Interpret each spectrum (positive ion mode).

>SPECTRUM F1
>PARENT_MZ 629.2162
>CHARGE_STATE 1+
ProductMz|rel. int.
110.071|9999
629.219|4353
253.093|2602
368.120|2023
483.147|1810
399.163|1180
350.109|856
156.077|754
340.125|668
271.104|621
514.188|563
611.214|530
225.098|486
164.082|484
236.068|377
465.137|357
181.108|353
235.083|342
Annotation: Best ion formula, uncertain: C23H33N8O13+. Retention 0.8 min. Collision energy 32.
Assigned peaks: 110.071 C5H8N3+ | 156.077 C6H10N3O2+ | 164.082 C8H10N3O+ | 225.098 C9H13N4O3+ | 253.093 C10H13N4O4+ | 271.104 C10H15N4O5+ | 399.163 C15H23N6O7+ | 483.147 C18H23N6O10+ | 514.188 C19H28N7O10+ | 629.219 C23H33N8O13+ (precursor)
Chance of each structure for C23H32N8O13 [M+H]+: NC(=O)CCC(NC(=O)C(Cc1cnc[nH]1)NC(=O)C(CC(=O)O)NC(=O)C(CC(=O)O)NC(=O)C(N)CC(=O)O)C(=O)O (in silico) (0.05) | NC(=O)CCC(NC(=O)C(CC(=O)O)NC(=O)C(N)CC(=O)O)C(=O)NC(Cc1cnc[nH]1)C(=O)NC(CC(=O)O)C(=O)O (in silico) (0.05) | other (0.90)

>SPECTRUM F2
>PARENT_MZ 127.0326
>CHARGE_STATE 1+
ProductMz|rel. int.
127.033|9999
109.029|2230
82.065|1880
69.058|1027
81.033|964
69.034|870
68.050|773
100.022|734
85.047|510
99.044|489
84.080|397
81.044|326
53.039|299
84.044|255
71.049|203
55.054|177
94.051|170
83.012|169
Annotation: Ion formula C5H7N2S+; adduct and structure open. May be an in-source fragment. Retention 0.8 min. Collision energy 32.

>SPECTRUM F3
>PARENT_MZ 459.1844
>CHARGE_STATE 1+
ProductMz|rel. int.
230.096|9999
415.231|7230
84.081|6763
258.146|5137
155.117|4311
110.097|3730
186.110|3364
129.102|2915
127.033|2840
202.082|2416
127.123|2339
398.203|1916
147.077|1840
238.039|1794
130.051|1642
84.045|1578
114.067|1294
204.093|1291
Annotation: Tentatively Ergothioneine, C[N+](C)(C)C(Cc1cnc([S-])[nH]1)C(=O)O (C9H15N3O2S, [2M+H]+). This ion alone may not settle the call. The spectrum may be mixed. Retention 0.8 min. Collision energy 32.
Assigned peaks: 84.045 C4H6NO+ | 84.081 C5H10N+ | 110.097 C7H12N+ | 114.067 C4H8N3O+ | 127.033 C5H7N2S+ | 127.123 C7H15N2+ | 129.102 C6H13N2O+ | 130.051 C5H8NO3+ | 147.077 C5H11N2O3+ | 155.117 C8H15N2O+ | 202.082 C7H12N3O4+

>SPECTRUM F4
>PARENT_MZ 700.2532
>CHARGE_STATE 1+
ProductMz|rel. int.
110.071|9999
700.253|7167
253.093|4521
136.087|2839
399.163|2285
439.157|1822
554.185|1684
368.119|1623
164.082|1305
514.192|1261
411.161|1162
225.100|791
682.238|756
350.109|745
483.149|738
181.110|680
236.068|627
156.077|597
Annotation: Fragments with one fitting formula: 156.077 C6H10N3O2+, 136.087 C7H10N3+, 110.071 C5H8N3+. Retention 0.8 min. Collision energy 32.

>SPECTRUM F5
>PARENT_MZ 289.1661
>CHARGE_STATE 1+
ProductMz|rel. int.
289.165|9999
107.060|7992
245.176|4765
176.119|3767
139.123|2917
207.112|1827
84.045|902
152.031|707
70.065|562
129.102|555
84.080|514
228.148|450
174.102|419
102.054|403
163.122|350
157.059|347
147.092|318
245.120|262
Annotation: Ranked ion formulas (unconfirmed): C15H21N4O2+ (58% of fragment height). If right, neutral C15H20N4O2, [M+H]+. Under C15H21N4O2+: main product ions: 245.176 C14H21N4+, 207.112 C11H15N2O2+, 176.119 C10H14N3+, 163.122 C10H15N2+, 139.123 C8H15N2+, 129.102 C6H13N2O+, 107.060 C6H7N2+, 102.054 C4H8NO2+, 84.080 C5H10N+, 84.045 C4H6NO+, 70.065 C4H8N+. Precursor loses CO2 to 245.176. Retention 0.8 min. Collision energy 32.

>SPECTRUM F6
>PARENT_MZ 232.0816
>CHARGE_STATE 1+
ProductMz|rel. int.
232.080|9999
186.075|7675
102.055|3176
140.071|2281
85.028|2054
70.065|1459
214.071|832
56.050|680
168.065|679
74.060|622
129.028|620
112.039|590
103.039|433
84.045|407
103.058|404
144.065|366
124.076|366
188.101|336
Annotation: Precursor loses H2O to 214.071. Fragments with one fitting formula: 140.071 C7H10NO2+, 112.039 C5H6NO2+, 103.039 C4H7O3+, 102.055 C4H8NO2+, 85.028 C4H5O2+, 84.045 C4H6NO+, 74.060 C3H8NO+, 70.065 C4H8N+, 56.050 C3H6N+. Retention 0.8 min. Collision energy 32.

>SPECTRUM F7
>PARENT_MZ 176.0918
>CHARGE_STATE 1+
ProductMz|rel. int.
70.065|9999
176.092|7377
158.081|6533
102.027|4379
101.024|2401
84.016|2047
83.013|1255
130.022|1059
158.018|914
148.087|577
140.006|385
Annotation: Likely formula C7H13NO4 ([M+H]+, ion C7H14NO4+). The spectrum may be mixed. Retention 0.8 min. Collision energy 32.
Assigned peaks: 70.065 C4H8N+ | 83.013 C4H3O2+ (loss of C3H11NO2) | 101.024 C4H5O3+ (loss of C3H9NO) | 158.081 C7H12NO3+ (loss of H2O) | 176.092 C7H14NO4+ (precursor)

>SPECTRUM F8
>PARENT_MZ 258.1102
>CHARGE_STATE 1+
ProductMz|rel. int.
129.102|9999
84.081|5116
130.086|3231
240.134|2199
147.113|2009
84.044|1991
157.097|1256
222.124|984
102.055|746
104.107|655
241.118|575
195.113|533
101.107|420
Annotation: Ion formula C8H21NO6P+; adduct and structure open. The spectrum may be mixed. Retention 0.8 min. Collision energy 32.

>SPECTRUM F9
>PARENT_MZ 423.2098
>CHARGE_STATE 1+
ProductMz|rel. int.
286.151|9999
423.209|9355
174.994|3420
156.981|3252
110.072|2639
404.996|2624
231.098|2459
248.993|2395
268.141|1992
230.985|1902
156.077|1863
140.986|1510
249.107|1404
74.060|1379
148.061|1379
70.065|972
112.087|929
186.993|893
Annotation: Best ion formula, uncertain: C17H27N8O5+. Retention 0.9 min. Collision energy 32.
Assigned peaks: 70.065 C4H8N+ | 74.060 C3H8NO+ | 110.072 C5H8N3+ | 112.087 C5H10N3+ | 148.061 C5H10NO4+ | 156.077 C6H10N3O2+ | 231.098 C9H15N2O5+ | 268.141 C11H18N5O3+ | 286.151 C11H20N5O4+ | 423.209 C17H27N8O5+ (precursor)
Chance of each structure for C17H23N7O5 [M+NH4]+: Taltirelin, CN1C(=O)CC(C(=O)NC(Cc2cnc[nH]2)C(=O)N2CCCC2C(N)=O)NC1=O (0.10) | other (0.90)

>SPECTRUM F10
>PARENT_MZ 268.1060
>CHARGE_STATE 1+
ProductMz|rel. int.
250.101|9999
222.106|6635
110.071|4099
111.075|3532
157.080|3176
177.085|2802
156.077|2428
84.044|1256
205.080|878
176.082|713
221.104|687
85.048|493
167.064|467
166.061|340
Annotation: Fragments with one fitting formula: 156.077 C6H10N3O2+, 110.071 C5H8N3+, 84.044 C4H6NO+. The spectrum may be mixed. Retention 0.9 min. Collision energy 32.

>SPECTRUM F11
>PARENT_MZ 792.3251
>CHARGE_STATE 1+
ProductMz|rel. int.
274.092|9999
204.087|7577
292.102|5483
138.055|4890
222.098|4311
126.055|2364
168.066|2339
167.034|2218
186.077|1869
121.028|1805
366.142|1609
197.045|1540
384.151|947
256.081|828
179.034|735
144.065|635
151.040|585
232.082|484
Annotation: Fragments with one fitting formula: 168.066 C8H10NO3+, 144.065 C6H10NO3+, 138.055 C7H8NO2+, 126.055 C6H8NO2+. Retention 0.9 min. Collision energy 32.

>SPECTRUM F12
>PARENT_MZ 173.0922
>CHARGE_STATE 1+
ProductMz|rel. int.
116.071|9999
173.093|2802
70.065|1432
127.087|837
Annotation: [M+H]+ of C7H12N2O3; a weak lead is Glycyl-L-proline, NCC(=O)N1CCCC1C(=O)O or something close to it. Class: Carboxylic acids and derivatives. Retention 0.9 min. Collision energy 32.
Assigned peaks: 70.065 C4H8N+ | 116.071 C5H10NO2+ (loss of C2H3NO) | 127.087 C6H11N2O+ (loss of CH2O2) | 173.093 C7H13N2O3+ (precursor)
Chance of each structure for C7H12N2O3 [M+H]+: Glycyl-L-proline, NCC(=O)N1CCCC1C(=O)O (0.45) | other (0.55)

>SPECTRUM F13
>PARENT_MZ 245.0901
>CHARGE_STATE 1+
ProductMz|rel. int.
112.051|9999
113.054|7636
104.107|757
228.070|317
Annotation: Best ion formula, uncertain: C11H14N2NaO3+. This ion alone may not settle the call. The spectrum may be mixed. Retention 0.9 min. Collision energy 32.

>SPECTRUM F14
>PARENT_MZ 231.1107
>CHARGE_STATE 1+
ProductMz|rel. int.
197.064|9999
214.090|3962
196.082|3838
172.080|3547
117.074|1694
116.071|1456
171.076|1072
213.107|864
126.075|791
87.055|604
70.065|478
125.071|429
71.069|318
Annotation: Fragments with one fitting formula: 171.076 C7H11N2O3+, 116.071 C5H10NO2+, 87.055 C3H7N2O+. The spectrum may be mixed. Retention 1.0 min. Collision energy 32.

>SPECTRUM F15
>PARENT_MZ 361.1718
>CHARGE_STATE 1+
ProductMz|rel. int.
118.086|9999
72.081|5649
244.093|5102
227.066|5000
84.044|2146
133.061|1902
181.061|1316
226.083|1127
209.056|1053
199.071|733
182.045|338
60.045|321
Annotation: [M+H]+ of C14H24N4O7; a weak lead is Asp-Gln-Val, CC(C)C(NC(=O)C(CCC(N)=O)NC(=O)C(N)CC(=O)O)C(=O)O or something close to it. Retention 1.0 min. Collision energy 32.
Assigned peaks: 72.081 C4H10N+ | 84.044 C4H6NO+ | 118.086 C5H12NO2+ | 133.061 C4H9N2O3+ | 181.061 C8H9N2O3+ | 199.071 C8H11N2O4+ | 226.083 C9H12N3O4+ | 227.066 C9H11N2O5+ | 244.093 C9H14N3O5+

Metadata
Organism or sample type: Homo sapiens
MS platform: Thermo Q Exactive HF-X Orbitrap
Run details: material: seminal plasma; clinical group: normal semen quality; birth outcome: Live birth; chromatography: Reversed phase; Acquity UPLC HSS T3 C18 (100 x 2.1mm, 1.8um); seminal quality: NSQ
Data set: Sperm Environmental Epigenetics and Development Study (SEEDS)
